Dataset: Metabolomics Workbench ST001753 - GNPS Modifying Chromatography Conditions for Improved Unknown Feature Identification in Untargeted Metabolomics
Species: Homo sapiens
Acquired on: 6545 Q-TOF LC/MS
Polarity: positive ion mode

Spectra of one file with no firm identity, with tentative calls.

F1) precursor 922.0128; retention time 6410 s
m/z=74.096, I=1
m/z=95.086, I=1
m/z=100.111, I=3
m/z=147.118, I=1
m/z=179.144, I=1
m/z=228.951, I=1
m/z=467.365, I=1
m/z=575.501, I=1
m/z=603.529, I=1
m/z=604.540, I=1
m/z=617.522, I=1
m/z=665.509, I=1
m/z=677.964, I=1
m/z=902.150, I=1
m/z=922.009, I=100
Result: Low-mass fragments fit 100.111 C6H14N+, 95.086 C7H11+, 74.096 C4H12N+. Formula: undetermined. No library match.

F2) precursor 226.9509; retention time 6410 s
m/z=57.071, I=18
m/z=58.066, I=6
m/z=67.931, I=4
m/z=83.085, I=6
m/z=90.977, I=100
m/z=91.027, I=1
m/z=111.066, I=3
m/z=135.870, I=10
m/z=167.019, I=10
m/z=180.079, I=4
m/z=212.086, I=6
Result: Formula: undetermined. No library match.

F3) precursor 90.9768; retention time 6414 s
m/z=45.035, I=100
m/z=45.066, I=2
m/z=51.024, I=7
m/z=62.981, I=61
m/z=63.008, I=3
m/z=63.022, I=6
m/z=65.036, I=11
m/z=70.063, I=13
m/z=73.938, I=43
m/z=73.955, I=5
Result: Neutral losses: CO to 62.981. Formula: undetermined. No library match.

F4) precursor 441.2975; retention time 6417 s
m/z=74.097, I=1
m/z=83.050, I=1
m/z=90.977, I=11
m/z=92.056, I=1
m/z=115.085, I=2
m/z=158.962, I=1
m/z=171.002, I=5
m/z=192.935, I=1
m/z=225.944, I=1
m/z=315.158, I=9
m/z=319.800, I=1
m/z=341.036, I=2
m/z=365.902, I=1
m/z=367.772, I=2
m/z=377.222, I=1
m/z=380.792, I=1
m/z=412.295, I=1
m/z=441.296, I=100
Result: Ion formula probably C26H42NaO4+.

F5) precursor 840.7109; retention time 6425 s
m/z=46.066, I=15
m/z=119.086, I=13 = C9H11+
m/z=123.116, I=13 = C9H15+
m/z=133.100, I=14
m/z=140.067, I=12
m/z=145.099, I=13
m/z=243.208, I=15
m/z=287.237, I=53 = C20H31O+
m/z=311.259, I=17 = C19H35O3+
m/z=337.273, I=16 = C21H37O3+
m/z=519.438, I=100 = C33H59O4+
m/z=520.441, I=15
m/z=543.443, I=37 = C35H59O4+
m/z=545.453, I=29 = C35H61O4+
m/z=547.470, I=16 = C35H63O4+
m/z=573.487, I=17 = C37H65O4+
m/z=623.504, I=34 = C41H67O4+
m/z=823.672, I=20
Result: Ion formula probably C53H94NO6+.

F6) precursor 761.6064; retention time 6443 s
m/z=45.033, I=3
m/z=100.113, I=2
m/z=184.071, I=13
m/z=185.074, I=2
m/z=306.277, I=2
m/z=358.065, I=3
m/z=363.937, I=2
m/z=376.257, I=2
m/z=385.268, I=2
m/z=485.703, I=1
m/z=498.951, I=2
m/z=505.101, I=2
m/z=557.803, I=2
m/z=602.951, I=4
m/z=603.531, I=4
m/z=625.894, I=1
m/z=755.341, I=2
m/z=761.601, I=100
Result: Low-mass fragments fit 100.113 C6H14N+, 45.033 C2H5O+. Formula: undetermined. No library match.

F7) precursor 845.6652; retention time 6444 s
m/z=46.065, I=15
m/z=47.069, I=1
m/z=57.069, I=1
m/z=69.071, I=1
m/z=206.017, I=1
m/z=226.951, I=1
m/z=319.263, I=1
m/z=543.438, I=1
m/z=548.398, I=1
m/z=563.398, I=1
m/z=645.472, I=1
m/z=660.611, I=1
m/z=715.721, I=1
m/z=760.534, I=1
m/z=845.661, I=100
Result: Low-mass fragments fit 57.069 C4H9+, 46.065 C2H8N+. Formula: undetermined. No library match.

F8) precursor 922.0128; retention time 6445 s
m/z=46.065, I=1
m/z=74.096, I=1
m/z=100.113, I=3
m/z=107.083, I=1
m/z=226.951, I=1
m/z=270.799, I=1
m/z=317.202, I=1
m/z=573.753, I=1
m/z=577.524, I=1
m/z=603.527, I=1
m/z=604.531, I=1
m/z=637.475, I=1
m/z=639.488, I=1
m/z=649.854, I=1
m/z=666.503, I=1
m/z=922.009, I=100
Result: Low-mass fragments fit 100.113 C6H14N+, 74.096 C4H12N+, 46.065 C2H8N+. Formula: undetermined. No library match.

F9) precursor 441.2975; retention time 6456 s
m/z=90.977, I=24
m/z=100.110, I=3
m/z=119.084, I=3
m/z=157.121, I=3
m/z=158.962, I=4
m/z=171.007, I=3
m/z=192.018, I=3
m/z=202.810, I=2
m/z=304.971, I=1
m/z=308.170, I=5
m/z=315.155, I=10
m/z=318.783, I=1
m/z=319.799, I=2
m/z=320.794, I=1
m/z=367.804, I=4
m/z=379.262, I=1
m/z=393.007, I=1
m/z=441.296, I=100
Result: Ion formula probably C26H42NaO4+. This spectrum alone may not be enough to confirm it.

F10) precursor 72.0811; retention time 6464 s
m/z=42.034, I=24 = C2H4N+
m/z=44.050, I=100 = C2H6N+
m/z=44.237, I=1
m/z=55.935, I=14
m/z=55.956, I=11
m/z=56.050, I=24 = C3H6N+
m/z=57.057, I=7
m/z=72.081, I=38 = C4H10N+ (precursor)
Result: Ion formula probably C4H10N+.

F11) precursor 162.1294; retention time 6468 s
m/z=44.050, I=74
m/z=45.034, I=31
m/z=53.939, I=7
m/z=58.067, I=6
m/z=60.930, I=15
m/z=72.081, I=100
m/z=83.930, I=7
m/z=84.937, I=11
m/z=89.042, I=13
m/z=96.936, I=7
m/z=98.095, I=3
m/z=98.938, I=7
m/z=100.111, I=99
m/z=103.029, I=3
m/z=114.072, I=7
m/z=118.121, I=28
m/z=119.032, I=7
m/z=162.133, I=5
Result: Low-mass fragments fit 100.111 C6H14N+, 44.050 C2H6N+. Formula: undetermined. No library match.

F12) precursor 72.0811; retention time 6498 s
m/z=42.035, I=14
m/z=44.050, I=100 = C2H6N+
m/z=55.934, I=1
m/z=55.958, I=4
m/z=56.050, I=12 = C3H6N+
m/z=57.060, I=2
m/z=70.066, I=4
m/z=72.081, I=21 = C4H10N+ (precursor)
Result: Ion formula probably C4H10N+.

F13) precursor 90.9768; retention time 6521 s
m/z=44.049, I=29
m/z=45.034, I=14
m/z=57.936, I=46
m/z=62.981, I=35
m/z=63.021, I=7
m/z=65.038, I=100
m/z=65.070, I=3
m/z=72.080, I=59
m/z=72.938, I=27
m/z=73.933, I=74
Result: Neutral losses: CO to 62.981. Formula: undetermined. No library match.

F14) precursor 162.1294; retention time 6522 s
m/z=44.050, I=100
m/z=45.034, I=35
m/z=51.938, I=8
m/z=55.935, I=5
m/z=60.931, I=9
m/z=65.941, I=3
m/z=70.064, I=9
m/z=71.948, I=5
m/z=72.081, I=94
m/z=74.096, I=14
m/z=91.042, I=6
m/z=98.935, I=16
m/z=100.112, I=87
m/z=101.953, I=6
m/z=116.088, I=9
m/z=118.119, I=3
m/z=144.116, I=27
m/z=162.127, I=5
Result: Low-mass fragments fit 100.112 C6H14N+, 74.096 C4H12N+, 44.050 C2H6N+. Formula: undetermined. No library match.

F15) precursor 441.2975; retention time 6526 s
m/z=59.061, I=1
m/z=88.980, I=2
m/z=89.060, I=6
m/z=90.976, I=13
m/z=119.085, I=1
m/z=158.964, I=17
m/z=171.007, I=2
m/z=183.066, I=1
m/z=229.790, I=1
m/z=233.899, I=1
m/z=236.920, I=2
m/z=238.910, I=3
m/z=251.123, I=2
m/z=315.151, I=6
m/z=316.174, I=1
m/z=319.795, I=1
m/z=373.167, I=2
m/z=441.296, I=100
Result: Ion formula probably C26H42NaO4+. This spectrum alone may not be enough to confirm it.

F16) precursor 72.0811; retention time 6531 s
m/z=42.034, I=43 = C2H4N+
m/z=42.161, I=1
m/z=44.050, I=100 = C2H6N+
m/z=44.075, I=1
m/z=44.598, I=3
m/z=55.935, I=18
m/z=55.957, I=3
m/z=56.050, I=21 = C3H6N+
m/z=57.057, I=16
m/z=70.065, I=10
m/z=72.081, I=12 = C4H10N+ (precursor)
Result: Ion formula probably C4H10N+.

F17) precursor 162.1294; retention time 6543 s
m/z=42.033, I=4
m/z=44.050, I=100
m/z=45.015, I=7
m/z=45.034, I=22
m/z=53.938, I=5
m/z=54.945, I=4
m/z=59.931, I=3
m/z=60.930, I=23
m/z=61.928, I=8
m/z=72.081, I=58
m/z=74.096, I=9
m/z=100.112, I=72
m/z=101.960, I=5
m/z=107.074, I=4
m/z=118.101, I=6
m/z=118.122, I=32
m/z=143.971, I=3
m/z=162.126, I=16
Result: Low-mass fragments fit 100.112 C6H14N+, 74.096 C4H12N+, 72.081 C4H10N+, 44.050 C2H6N+. Formula: undetermined. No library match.

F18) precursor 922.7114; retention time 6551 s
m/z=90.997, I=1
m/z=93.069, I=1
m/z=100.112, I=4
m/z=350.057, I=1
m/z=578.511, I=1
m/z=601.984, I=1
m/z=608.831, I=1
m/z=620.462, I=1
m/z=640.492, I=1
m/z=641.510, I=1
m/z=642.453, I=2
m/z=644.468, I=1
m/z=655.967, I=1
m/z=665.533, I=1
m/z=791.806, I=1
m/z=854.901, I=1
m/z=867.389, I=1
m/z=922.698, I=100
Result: Low-mass fragments fit 100.112 C6H14N+. Formula: undetermined. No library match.

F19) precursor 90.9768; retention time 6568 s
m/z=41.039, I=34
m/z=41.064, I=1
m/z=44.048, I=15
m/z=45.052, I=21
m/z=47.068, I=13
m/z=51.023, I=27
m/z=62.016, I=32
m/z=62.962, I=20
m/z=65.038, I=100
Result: Formula: undetermined. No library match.

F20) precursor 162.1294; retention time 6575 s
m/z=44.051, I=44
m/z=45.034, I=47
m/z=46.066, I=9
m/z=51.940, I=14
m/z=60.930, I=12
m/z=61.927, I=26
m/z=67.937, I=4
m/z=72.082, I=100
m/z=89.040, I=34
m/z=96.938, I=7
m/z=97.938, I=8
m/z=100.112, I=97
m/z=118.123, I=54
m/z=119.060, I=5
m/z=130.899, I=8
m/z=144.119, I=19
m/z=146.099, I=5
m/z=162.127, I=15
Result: Neutral losses: H2O to 144.119. Low-mass fragments fit 100.112 C6H14N+, 44.051 C2H6N+. Formula: undetermined. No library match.

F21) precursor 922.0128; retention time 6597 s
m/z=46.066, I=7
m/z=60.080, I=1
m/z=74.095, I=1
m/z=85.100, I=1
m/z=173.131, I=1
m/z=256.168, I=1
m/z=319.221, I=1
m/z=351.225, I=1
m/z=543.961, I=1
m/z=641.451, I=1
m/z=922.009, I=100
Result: Low-mass fragments fit 85.100 C6H13+, 74.095 C4H12N+, 60.080 C3H10N+, 46.066 C2H8N+. Formula: undetermined. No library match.

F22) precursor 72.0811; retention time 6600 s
m/z=42.035, I=3
m/z=44.050, I=100 = C2H6N+
m/z=44.223, I=3
m/z=44.308, I=2
m/z=55.957, I=9
m/z=56.048, I=4
m/z=57.057, I=16
m/z=72.080, I=20 = C4H10N+ (precursor)
Result: Ion formula probably C4H10N+.

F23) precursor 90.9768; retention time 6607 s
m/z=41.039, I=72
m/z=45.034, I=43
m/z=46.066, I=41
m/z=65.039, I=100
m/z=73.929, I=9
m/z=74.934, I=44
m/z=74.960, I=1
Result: Formula: undetermined. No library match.

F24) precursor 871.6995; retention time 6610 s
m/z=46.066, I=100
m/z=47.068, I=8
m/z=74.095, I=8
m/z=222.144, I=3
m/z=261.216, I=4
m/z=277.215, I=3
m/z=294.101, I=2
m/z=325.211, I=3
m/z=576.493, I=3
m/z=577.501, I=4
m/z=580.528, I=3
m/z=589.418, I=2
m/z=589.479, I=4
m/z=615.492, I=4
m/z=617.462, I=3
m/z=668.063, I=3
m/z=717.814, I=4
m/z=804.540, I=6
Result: Low-mass fragments fit 74.095 C4H12N+, 46.066 C2H8N+. Formula: undetermined. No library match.

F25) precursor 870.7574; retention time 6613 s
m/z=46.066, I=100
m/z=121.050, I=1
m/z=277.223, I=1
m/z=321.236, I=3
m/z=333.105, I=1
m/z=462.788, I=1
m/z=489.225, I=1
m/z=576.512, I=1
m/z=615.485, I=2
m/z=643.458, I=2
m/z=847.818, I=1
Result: Ion formula probably C55H100NO6+.
